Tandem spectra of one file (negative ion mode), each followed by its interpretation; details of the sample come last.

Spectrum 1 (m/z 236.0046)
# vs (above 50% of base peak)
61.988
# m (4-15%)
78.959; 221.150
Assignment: Best ion formula, uncertain: C6H6NO9-. Retention time: 179 s. Collision energy 40.

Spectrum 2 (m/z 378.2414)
# vs (above 50% of base peak)
78.959 [O3P-]
# s (15-50%)
378.241 [precursor]
Assignment: Probably SPBP 18:1;O2, C18H38NO5P, as [M-H]-. Retention time: 179 s. Collision energy 40.

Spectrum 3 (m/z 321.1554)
# vs (above 50% of base peak)
85.029 [C4H5O2-]; 203.093 [C9H15O5- loss of C5H10O3]; 321.155 [precursor]
# s (15-50%)
87.045 [C4H7O2-]; 100.934; 115.921
# m (4-15%)
55.019 [C3H3O-]; 57.034 [C3H5O-]; 69.034 [C4H5O-]; 78.959; 96.960; 99.926; 106.096; 116.929; 231.099; 291.177
# w (below 4%)
66.906; 136.092
Assignment: Best ion formula, uncertain: C14H25O8-. Retention time: 179 s. Collision energy 40.

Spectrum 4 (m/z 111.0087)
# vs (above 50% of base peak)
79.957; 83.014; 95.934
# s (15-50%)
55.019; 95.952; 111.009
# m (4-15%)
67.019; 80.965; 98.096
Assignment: Likely formula C5H4O3 ([M-H]-, ion C5H3O3-). The spectrum may be mixed. Retention time: 178 s. Collision energy 40.

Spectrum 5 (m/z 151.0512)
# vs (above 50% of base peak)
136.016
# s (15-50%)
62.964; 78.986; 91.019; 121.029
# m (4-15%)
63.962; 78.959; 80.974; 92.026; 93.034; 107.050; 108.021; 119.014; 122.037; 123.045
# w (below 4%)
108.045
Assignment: The ion is C7H7N2O2-. Retention time: 179 s. Collision energy 40.

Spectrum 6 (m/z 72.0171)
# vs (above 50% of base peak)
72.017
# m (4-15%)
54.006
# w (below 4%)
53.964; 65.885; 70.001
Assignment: The ion is C3H3O2-. What was isolated is the M+1 isotope of that ion. Retention time: 179 s. Collision energy 40.

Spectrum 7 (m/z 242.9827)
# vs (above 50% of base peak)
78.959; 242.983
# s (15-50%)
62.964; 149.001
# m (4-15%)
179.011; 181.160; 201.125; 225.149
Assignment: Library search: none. Tentative formulas, best first: C5H9O7P2- 0.87. If right, neutral C5H10O7P2, [M-H]-. Under C5H9O7P2-: peaks explained: 149.001 C4H6O4P-, 78.959 O3P-. Retention time: 178 s. Collision energy 40.

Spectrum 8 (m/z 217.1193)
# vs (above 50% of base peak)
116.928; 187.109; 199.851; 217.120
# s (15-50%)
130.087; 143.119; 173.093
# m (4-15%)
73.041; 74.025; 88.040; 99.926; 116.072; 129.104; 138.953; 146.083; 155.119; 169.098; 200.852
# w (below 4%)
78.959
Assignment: The ion is C9H17N2O4-. Retention time: 178 s. Collision energy 40.

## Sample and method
Instrument: Thermo Q Exactive HF-X Orbitrap
Method: data-dependent MS/MS, negative mode
Run type: pooled QC
Sample: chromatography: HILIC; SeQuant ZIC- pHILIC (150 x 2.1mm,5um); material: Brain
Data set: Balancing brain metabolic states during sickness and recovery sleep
